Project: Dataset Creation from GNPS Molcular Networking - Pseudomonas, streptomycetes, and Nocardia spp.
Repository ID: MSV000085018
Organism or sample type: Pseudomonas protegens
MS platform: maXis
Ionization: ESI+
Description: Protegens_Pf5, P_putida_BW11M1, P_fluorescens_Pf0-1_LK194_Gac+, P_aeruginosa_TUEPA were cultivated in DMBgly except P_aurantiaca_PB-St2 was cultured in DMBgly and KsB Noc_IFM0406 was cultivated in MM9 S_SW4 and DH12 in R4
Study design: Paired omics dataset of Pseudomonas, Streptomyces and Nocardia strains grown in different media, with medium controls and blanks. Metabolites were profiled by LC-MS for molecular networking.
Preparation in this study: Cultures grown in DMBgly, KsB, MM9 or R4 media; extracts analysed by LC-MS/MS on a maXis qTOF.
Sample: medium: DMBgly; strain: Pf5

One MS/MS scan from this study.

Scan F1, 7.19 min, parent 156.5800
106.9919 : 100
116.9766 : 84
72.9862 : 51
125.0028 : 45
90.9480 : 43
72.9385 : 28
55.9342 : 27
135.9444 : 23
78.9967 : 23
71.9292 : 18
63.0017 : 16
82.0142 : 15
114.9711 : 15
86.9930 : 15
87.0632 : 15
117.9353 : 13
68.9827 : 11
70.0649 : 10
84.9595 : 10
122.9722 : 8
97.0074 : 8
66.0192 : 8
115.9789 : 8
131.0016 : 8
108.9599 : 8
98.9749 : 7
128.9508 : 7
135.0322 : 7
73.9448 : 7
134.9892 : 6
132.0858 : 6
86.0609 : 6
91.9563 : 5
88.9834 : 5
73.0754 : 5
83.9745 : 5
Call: Likely inorganic or metal-containing ion.
